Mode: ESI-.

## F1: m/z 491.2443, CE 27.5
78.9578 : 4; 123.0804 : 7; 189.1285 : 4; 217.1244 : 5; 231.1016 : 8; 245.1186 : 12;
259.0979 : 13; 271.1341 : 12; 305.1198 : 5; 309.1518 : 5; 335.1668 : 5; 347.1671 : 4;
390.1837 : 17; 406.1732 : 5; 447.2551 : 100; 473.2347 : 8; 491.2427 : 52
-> Tentative composition C30H35O6-.
Peak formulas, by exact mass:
189.1285: C13H17O-
217.1244: C14H17O2-
245.1186: C15H17O3-
259.0979: C15H15O4-
271.1341: C17H19O3-
335.1668: C22H23O3-
390.1837: C25H26O4-•
447.2551: C29H35O4- (loss of CO2)
473.2347: C30H33O5- (loss of H2O)
491.2427: C30H35O6- (precursor)

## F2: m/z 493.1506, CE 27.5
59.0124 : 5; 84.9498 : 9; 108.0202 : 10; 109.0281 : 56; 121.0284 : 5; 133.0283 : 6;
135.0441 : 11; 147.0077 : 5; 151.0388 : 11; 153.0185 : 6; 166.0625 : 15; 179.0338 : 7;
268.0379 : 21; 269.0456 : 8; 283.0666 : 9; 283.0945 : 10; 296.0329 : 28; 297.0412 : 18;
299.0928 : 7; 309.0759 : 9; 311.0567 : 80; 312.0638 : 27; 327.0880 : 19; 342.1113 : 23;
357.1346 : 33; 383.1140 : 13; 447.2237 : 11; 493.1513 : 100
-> Tentative composition C27H25O9-.
Candidates, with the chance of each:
COc1cc(C(=O)c2coc3ccc(OCc4ccc(C(=O)OC(C)C)o4)cc23)cc(OC)c1OC as [M-H]-: 0.20
COc1cccc(COc2ccc3c(c2)OC(=Cc2cc(OC)c(OC)c(OC)c2)C3=O)c1 as [M+HCOO]-: 0.12
COc1ccc(COc2ccc3c(c2)OC(=Cc2cc(OC)c(OC)c(OC)c2)C3=O)cc1 as [M+HCOO]-: 0.09
not listed: 0.59
Peak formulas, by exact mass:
268.0379: C15H8O5-•
269.0456: C15H9O5-
297.0412: C16H9O6-
299.0928: C17H15O5-
311.0567: C17H11O6-
312.0638: C17H12O6-•
327.0880: C18H15O6-
342.1113: C19H18O6-•
357.1346: C20H21O6-
383.1140: C21H19O7-
493.1513: C27H25O9- (precursor)

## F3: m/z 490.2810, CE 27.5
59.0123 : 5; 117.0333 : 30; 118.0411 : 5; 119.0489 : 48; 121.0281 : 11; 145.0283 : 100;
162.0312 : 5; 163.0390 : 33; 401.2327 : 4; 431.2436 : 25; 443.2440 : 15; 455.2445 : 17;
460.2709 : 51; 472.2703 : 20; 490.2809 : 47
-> Losses from the precursor: H2O to 472.2703, CH2O to 460.2709, H2O + NH3 to 455.2445. Low-mass fragments fit 118.0411 C6H4N3-.

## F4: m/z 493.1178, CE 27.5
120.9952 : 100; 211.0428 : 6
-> Formula candidates: C22H20F3N4O4S- 0.15.

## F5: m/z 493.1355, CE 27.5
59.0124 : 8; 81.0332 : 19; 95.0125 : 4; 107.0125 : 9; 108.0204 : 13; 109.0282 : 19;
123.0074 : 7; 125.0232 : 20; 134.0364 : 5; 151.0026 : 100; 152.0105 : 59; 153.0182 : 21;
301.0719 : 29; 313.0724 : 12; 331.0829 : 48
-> Losses from the precursor: C6H10O5 to 331.0829, C6H12O6 to 313.0724. Low-mass fragments fit 108.0204 C4H2N3O-.

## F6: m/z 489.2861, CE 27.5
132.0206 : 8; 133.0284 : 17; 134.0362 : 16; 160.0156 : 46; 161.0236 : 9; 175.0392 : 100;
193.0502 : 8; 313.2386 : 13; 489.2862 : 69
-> No annotation.

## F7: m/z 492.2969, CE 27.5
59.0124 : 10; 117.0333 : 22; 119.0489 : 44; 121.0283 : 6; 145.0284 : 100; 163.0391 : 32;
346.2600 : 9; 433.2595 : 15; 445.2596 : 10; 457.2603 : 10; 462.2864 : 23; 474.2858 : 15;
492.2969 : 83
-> Losses from the precursor: H2O to 474.2858, CH2O to 462.2864.

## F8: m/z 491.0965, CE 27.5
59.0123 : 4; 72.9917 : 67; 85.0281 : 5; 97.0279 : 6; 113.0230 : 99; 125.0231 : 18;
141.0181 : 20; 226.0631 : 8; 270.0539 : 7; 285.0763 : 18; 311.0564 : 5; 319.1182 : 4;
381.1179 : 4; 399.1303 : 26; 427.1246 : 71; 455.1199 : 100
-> Tentative composition C20H24ClO12-.

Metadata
Source given for the study: Ginkgo biloba
MS platform: Q Exactive
Study: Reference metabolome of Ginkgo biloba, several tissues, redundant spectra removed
